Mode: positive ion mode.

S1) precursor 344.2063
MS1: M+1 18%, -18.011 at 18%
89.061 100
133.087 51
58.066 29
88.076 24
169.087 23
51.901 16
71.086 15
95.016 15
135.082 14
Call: Tentative composition C17H30NO6+. (p = 0.73). Retention 9.1 min. CE 30.
Peak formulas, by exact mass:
  71.086 C5H11+
  89.061 C4H9O2+
  133.087 C6H13O3+
  135.082 C9H11O+
  169.087 C9H13O3+ loss of C8H17NO3

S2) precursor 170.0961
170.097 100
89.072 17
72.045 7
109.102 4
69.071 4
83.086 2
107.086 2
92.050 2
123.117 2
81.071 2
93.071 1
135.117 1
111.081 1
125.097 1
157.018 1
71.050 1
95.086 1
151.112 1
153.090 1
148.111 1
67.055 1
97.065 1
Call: The ion is C12H12N+. Retention 9.1 min. CE 30.

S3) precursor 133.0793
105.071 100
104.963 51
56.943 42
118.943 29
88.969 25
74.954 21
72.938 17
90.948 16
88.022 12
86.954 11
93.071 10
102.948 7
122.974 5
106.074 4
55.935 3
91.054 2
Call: Tentative composition C5H13N2S+. Some main peaks are unassigned, so the spectrum may be mixed. Retention 9.1 min. CE 30.

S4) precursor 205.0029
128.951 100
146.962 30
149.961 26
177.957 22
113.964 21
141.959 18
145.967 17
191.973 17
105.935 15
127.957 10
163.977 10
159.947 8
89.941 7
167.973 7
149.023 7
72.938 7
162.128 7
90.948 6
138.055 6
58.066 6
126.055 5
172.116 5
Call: Likely inorganic or metal-containing ion. (p = 0.80). Retention 9.1 min. CE 30.

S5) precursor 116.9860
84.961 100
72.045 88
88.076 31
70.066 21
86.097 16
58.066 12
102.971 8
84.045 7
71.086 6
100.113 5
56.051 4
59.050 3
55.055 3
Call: Precursor loses CH4O to 84.961. Formula: undetermined. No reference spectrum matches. Retention 9.1 min. CE 30.

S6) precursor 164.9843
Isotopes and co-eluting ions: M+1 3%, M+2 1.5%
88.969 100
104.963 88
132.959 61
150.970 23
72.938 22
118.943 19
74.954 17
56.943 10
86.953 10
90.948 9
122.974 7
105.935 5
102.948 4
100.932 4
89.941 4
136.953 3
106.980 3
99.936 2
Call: Likely inorganic or metal-containing ion. (p = 0.80). Retention 9.2 min. CE 30.

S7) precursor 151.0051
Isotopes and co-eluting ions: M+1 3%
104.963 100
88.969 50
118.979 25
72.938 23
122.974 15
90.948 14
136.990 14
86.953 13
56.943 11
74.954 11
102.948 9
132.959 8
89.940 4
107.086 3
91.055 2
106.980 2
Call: Likely inorganic or metal-containing ion. (p = 0.80). Retention 9.2 min. CE 30.

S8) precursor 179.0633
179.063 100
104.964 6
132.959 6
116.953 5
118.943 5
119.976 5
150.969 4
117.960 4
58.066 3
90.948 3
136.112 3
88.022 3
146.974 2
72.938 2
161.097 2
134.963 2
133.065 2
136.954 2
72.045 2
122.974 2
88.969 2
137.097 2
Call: Likely inorganic or metal-containing ion. A better scan would help confirm this. (p = 0.78). Retention 9.2 min. CE 30.

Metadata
Species: Homo sapiens
MS platform: Agilent 6545 QTOF
Extract: 80% methanol
Genotype: control (empty vector)
Material: breast cancer cells
Strain: MDA-MB-231
Run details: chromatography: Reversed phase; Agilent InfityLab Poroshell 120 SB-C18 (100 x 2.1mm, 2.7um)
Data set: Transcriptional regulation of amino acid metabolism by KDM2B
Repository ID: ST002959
